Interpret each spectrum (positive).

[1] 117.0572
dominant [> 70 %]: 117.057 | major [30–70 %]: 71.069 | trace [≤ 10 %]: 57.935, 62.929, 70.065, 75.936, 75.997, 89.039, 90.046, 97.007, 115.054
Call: Fragments with one fitting formula: 89.039 C7H5+. RT 63 s.

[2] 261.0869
dominant [> 70 %]: 70.065 [C4H8N+], 136.076 [C8H10NO+], 188.070 [C11H10NO2+ (C2H3NO2 lost)] | major [30–70 %]: 107.049 [C7H7O+], 170.060 [C11H8NO+ (C2H5NO3 lost)] | minor [10–30 %]: 84.081, 86.097, 98.060 [C5H8NO+], 120.081 [C8H10N+], 129.102, 145.076 [C9H9N2+], 155.082 | trace [≤ 10 %]: 72.081, 233.128
Call: Ion formula probably C13H13N2O4+. This spectrum alone may not be enough to confirm it. RT 88 s.
Candidates for C13H12N2O4 [M+H]+, with the chance of each: 3-[(2-oxo-1H-quinoline-4-carbonyl)amino]propanoic acid, O=C(O)CCNC(=O)c1cc(=O)[nH]c2ccccc12 51%; something else 49%

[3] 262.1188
dominant [> 70 %]: 188.071 [C11H10NO2+ (C2H6N2O lost)] | minor [10–30 %]: 85.040 [C3H5N2O+], 130.065 [C9H8N+], 132.081 [C9H10N+], 146.060 [C9H8NO+], 159.091 [C10H11N2+], 205.097 [C11H13N2O2+ (C2H3NO lost)], 216.114 [C12H14N3O+ (CH2O2 lost)], 262.118 [C13H16N3O3+ (precursor)] | trace [≤ 10 %]: 95.086 [C7H11+], 170.060 [C11H8NO+ (C2H8N2O2 lost)], 187.086 [C11H11N2O+ (C2H5NO2 lost)], 189.074, 244.109 [C13H14N3O2+ (H2O lost)]
Call: [M+H]+ of C13H15N3O3; a weak lead is Glycyl-tryptophan, NCC(=O)NC(Cc1c[nH]c2ccccc12)C(=O)O or something close to it. Class: Carboxylic acids and derivatives. RT 101 s.
Candidates for C13H15N3O3 [M+H]+, with the chance of each: Glycyl-tryptophan, NCC(=O)NC(Cc1c[nH]c2ccccc12)C(=O)O 68%; something else 32%

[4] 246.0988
dominant [> 70 %]: 246.098 [C11H12N5O2+ (precursor)] | major [30–70 %]: 187.050 [C10H7N2O2+ (CH5N3 lost)], 203.093 [C10H11N4O+ (HNCO lost)], 217.072 [C10H9N4O2+ (CH3N lost)], 229.072 [C11H9N4O2+ (NH3 lost)] | minor [10–30 %]: 70.065 [C4H8N+], 72.081, 84.081, 129.102, 175.119, 193.061 | trace [≤ 10 %]: 121.065 [C8H9O+], 130.086, 147.113
Call: Tentatively N=C1NC(=O)C(=C2CCNC(=O)c3[nH]ccc32)N1 (C11H11N5O2, [M+H]+). RT 47 s.
Candidates for C11H11N5O2 [M+H]+, with the chance of each: N=C1NC(=O)C(=C2CCNC(=O)c3[nH]ccc32)N1 55%; NC1=NC(=C2CNC(=O)c3[nH]ccc3C2)C(=O)N1 6%; something else 39%

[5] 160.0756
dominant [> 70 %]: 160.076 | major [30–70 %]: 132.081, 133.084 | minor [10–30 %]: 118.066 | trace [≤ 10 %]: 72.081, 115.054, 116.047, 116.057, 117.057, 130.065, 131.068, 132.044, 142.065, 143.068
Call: C10H10NO+; most likely C10H9NO as [M+H]+. No structure assigned. RT 52 s.

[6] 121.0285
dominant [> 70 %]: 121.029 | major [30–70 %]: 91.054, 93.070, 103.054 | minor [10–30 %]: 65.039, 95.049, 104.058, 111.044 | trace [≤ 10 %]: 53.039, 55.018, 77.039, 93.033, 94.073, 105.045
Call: Composition C7H5O2+; not identified further. RT 99 s.

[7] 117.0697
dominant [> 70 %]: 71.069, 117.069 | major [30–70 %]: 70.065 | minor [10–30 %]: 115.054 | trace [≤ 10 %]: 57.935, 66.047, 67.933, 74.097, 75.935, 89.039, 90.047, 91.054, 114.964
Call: Fragments with one fitting formula: 115.054 C9H7+, 91.054 C7H7+. RT 51 s.

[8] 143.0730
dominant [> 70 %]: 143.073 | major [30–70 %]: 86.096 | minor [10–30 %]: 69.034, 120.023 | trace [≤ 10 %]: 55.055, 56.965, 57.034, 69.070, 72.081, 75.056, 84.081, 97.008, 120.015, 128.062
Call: Unknown. RT 96 s.

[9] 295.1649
dominant [> 70 %]: 86.097 [C5H12N+] | major [30–70 %]: 72.081 [C4H10N+] | minor [10–30 %]: 249.069 | trace [≤ 10 %]: 55.055 [C4H7+], 69.070 [C5H9+], 73.084, 84.081 [C5H10N+], 98.060 [C5H8NO+], 120.081 [C8H10N+], 182.081 [C9H12NO3+], 222.021, 231.065, 232.069, 295.165 [C15H23N2O4+ (precursor)]
Call: C15H23N2O4+; most likely C15H22N2O4 as [M+H]+. No structure assigned. Class: Carboxylic acids and derivatives. RT 61 s.
Candidates for C15H22N2O4 [M+H]+, with the chance of each: H-Leu-Tyr-OH, CC(C)CC(N)C(=O)NC(Cc1ccc(O)cc1)C(=O)O 16%; Ile-Tyr, CCC(C)C(N)C(=O)NC(Cc1ccc(O)cc1)C(=O)O 9%; something else 75%

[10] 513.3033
dominant [> 70 %]: 70.065 [C4H8N+], 183.149 [C10H19N2O+], 300.192 [C14H26N3O4+] | major [30–70 %]: 211.144 [C11H19N2O2+] | minor [10–30 %]: 86.097 [C5H12N+], 115.087 [C5H11N2O+], 141.102 [C7H13N2O+], 143.082 [C6H11N2O2+], 169.097 [C8H13N2O2+], 203.139 [C9H19N2O3+] | trace [≤ 10 %]: 214.119 [C9H16N3O3+], 282.181 [C14H24N3O3+], 311.170, 371.229 [C17H31N4O5+]
Call: C23H41N6O7+; most likely C23H40N6O7 as [M+H]+. No structure assigned. RT 109 s.

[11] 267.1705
dominant [> 70 %]: 72.081 [C4H10N+], 250.144 [C14H20NO3+ (NH3 lost)] | major [30–70 %]: 137.060 [C8H9O2+], 267.170 [C14H23N2O3+ (precursor)] | minor [10–30 %]: 179.070 [C10H11O3+ (C4H12N2 lost)], 221.038 | trace [≤ 10 %]: 70.065, 84.080, 86.096, 89.107, 106.073, 110.071, 120.080, 136.076 [C8H10NO+]
Call: Likely COc1cc(CCC(=O)NCCCCN)ccc1O (C14H22N2O3, [M+H]+). Class: Phenols. RT 45 s.
Candidates for C14H22N2O3 [M+H]+, with the chance of each: COc1cc(CCC(=O)NCCCCN)ccc1O 75%; something else 25%

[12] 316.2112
dominant [> 70 %]: 216.123 [C10H18NO4+], 316.212 [C16H30NO5+ (precursor)] | major [30–70 %]: 86.097 [C5H12N+] | minor [10–30 %]: 70.065 [C4H8N+], 84.081 [C5H10N+], 116.071 [C5H10NO2+], 159.066 [C7H11O4+], 176.092 [C7H14NO4+] | trace [≤ 10 %]: 72.081 [C4H10N+], 85.065 [C5H9O+], 157.097, 173.129, 199.180, 229.155
Call: C16H30NO5+; most likely C16H29NO5 as [M+H]+. No structure assigned. This scan alone may not settle the call. RT 79 s.
Candidates for C16H29NO5 [M+H]+, with the chance of each: COC(=O)CCC(=O)OCCN1C(C)(C)CC(O)CC1(C)C 35%; C=C(CC(=O)OC)OOCCN1C(C)(C)CC(O)CC1(C)C 4%; something else 61%

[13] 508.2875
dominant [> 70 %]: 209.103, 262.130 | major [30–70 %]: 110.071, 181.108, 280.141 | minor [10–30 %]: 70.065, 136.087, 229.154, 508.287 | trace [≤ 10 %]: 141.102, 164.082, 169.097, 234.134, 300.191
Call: Formula candidates: C23H38N7O6+, score 0.16. Fragments with one fitting formula: 169.097 C8H13N2O2+, 141.102 C7H13N2O+, 136.087 C7H10N3+, 110.071 C5H8N3+, 70.065 C4H8N+. RT 77 s.

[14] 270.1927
dominant [> 70 %]: 211.144 [C11H19N2O2+ (CH5N3 lost)], 270.192 [C12H24N5O2+ (precursor)] | minor [10–30 %]: 183.149 [C10H19N2O+ (C2H5N3O lost)], 253.166 [C12H21N4O2+ (NH3 lost)] | trace [≤ 10 %]: 60.056, 70.065 [C4H8N+], 86.097 [C5H12N+], 98.060 [C5H8NO+], 112.087, 157.108 [C6H13N4O+], 207.030, 210.160, 224.057, 242.197 [C11H24N5O+ (CO lost)]
Call: [M+H]+ of C12H23N5O2; a weak lead is cyclo(L-Leu-Arg), CC(C)CC1NC(=O)C(CCCNC(=N)N)NC1=O or something close to it. Class: Carboxylic acids and derivatives. RT 37 s.
Candidates for C12H23N5O2 [M+H]+, with the chance of each: cyclo(L-Leu-Arg), CC(C)CC1NC(=O)C(CCCNC(=N)N)NC1=O 26%; CCC(C)C1NC(=O)C(CCCNC(=N)N)NC1=O (in silico) 7%; something else 67%

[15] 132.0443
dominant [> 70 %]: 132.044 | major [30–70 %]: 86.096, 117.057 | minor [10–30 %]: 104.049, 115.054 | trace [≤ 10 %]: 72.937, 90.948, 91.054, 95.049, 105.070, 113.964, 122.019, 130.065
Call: Ion formula probably C8H6NO+. May be an in-source fragment. RT 61 s.

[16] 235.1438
dominant [> 70 %]: 147.044 [C9H7O2+ coumaroyl acylium] | minor [10–30 %]: 72.081 [C4H10N+], 218.118 [C13H16NO2+ (NH3 lost)], 235.144 [C13H19N2O2+ (precursor)] | trace [≤ 10 %]: 60.045, 86.097, 87.055, 89.107 [C4H13N2+], 110.071, 115.087, 119.049, 120.081 [C8H10N+], 136.076, 207.112
Call: Likely Coumaroyl putrescin, NCCCCNC(=O)C=Cc1ccc(O)cc1 (C13H18N2O2, [M+H]+). Class: Cinnamic acids and derivatives. RT 67 s.
Candidates for C13H18N2O2 [M+H]+, with the chance of each: Coumaroyl putrescin, NCCCCNC(=O)C=Cc1ccc(O)cc1 71%; something else 29%

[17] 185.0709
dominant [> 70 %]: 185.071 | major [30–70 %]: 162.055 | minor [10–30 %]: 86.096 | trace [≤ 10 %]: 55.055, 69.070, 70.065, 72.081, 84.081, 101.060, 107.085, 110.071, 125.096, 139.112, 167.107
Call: Composition C11H9N2O+; not identified further. This ion alone may not settle the call. RT 73 s.

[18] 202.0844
dominant [> 70 %]: 160.076 [C10H10NO+ (C2H2O lost)], 202.086 [C12H12NO2+ (precursor)] | major [30–70 %]: 158.096 [C11H12N+ (CO2 lost)] | minor [10–30 %]: 132.081 [C9H10N+ (C3H2O2 lost)], 156.081 [C11H10N+ (CH2O2 lost)], 184.075 [C12H10NO+ (H2O lost)] | trace [≤ 10 %]: 70.065, 86.096, 87.100, 130.064, 131.049, 143.073, 157.088 [C11H11N+•], 167.867
Call: C12H12NO2+; most likely C12H11NO2 as [M+H]+. No structure assigned. RT 94 s.

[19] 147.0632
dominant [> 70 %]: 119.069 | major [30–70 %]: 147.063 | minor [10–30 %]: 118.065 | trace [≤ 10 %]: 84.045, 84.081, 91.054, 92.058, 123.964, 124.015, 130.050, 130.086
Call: Ion formula probably C9H8NO+. The selected precursor is its M+1 isotope peak. RT 50 s.

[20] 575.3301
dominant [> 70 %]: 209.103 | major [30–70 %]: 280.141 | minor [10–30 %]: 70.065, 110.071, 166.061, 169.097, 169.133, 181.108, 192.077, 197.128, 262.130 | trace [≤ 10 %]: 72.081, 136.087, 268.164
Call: Fragments with one fitting formula: 169.133 C9H17N2O+, 169.097 C8H13N2O2+, 136.087 C7H10N3+, 110.071 C5H8N3+, 72.081 C4H10N+, 70.065 C4H8N+. RT 90 s.

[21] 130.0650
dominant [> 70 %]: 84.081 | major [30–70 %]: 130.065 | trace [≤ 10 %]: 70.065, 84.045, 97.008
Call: Composition C9H8N+; not identified further. This scan alone may not settle the call. RT 50 s.

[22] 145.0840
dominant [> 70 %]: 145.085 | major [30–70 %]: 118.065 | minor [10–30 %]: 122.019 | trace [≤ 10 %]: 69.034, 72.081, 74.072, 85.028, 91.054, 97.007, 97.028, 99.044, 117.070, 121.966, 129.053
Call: Fragments with one fitting formula: 72.081 C4H10N+. RT 89 s.

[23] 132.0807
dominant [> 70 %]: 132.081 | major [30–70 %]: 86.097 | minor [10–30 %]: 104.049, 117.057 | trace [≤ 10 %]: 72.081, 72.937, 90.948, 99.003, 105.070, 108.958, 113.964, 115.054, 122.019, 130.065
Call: Composition C9H10N+; not identified further. RT 72 s.

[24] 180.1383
dominant [> 70 %]: 121.065 [C8H9O+ (C3H9N lost)] | major [30–70 %]: 180.138 [C11H18NO+ (precursor)] | minor [10–30 %]: 60.081 [C3H10N+ protonated trimethylamine] | trace [≤ 10 %]: 91.054, 93.070, 165.078
Call: Likely Candicine, C[N+](C)(C)CCc1ccc(O)cc1 (C11H18NO, [M]+). RT 27 s.
Candidates for C11H18NO [M]+, with the chance of each: Candicine, C[N+](C)(C)CCc1ccc(O)cc1 88%; something else 12%

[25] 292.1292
dominant [> 70 %]: 188.071 [C11H10NO2+] | major [30–70 %]: 205.097 [C11H13N2O2+ (C3H5NO2 lost)] | minor [10–30 %]: 60.045 [C2H6NO+], 115.050 [C4H7N2O2+], 132.081 [C9H10N+], 146.060 [C9H8NO+], 162.038, 163.041, 204.102 [C12H14NO2+ (C2H4N2O2 lost)], 292.129 [C14H18N3O4+ (precursor)] | trace [≤ 10 %]: 72.081 [C4H10N+], 130.065 [C9H8N+], 147.044 [C9H7O2+], 246.124 [C13H16N3O2+ (CH2O2 lost)]
Call: Likely NC(CO)C(=O)NC(Cc1c[nH]c2ccccc12)C(=O)O or a close isomer (C14H17N3O4, [M+H]+). Class: Carboxylic acids and derivatives. RT 87 s.
Candidates for C14H17N3O4 [M+H]+, with the chance of each: NC(CO)C(=O)NC(Cc1c[nH]c2ccccc12)C(=O)O 72%; something else 28%

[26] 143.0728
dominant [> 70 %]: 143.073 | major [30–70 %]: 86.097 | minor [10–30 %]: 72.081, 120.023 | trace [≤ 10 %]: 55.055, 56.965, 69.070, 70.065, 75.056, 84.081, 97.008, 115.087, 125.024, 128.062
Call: No annotation. RT 72 s.

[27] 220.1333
dominant [> 70 %]: 90.055 [C3H8NO2+], 220.133 [C13H18NO2+ (precursor)] | major [30–70 %]: 107.049 [C7H7O+], 152.068, 192.065, 202.108 | minor [10–30 %]: 72.045 [C3H6NO+], 72.081 [C4H10N+], 84.081 [C5H10N+], 116.034, 124.076 [C7H10NO+ (C6H8O lost)], 149.060 [C9H9O2+ (C4H9N lost)], 150.053, 184.097
Call: Ion formula probably C13H18NO2+. This spectrum alone may not be enough to confirm it. RT 36 s.

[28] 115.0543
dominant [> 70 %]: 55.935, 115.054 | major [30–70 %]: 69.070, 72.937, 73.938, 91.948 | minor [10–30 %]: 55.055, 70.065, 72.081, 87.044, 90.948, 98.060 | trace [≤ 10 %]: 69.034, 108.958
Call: Likely inorganic or metal-containing ion. This scan alone may not settle the call. RT 91 s.

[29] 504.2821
dominant [> 70 %]: 70.065 [C4H8N+], 213.123 [C10H17N2O3+], 310.176 [C15H24N3O4+] | major [30–70 %]: 98.060 [C5H8NO+], 126.055 [C6H8NO2+], 195.113 [C10H15N2O2+] | minor [10–30 %]: 116.070 [C5H10NO2+], 167.118 [C9H15N2O+], 407.228 [C20H31N4O5+ (C5H7NO lost)], 504.280 [C25H38N5O6+ (precursor)] | trace [≤ 10 %]: 84.081 [C5H10N+], 86.097 [C5H12N+], 207.119, 453.084
Call: Likely O=C(O)C1CCCN1C(=O)C1CCCN1C(=O)C1CCCN1C(=O)C1CCCN1C(=O)C1CCCN1 or a close isomer (C25H37N5O6, [M+H]+). RT 41 s.
Candidates for C25H37N5O6 [M+H]+, with the chance of each: O=C(O)C1CCCN1C(=O)C1CCCN1C(=O)C1CCCN1C(=O)C1CCCN1C(=O)C1CCCN1 79%; something else 21%

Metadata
Source given for the study: environmental samples
MS platform: Q Exactive
Preparation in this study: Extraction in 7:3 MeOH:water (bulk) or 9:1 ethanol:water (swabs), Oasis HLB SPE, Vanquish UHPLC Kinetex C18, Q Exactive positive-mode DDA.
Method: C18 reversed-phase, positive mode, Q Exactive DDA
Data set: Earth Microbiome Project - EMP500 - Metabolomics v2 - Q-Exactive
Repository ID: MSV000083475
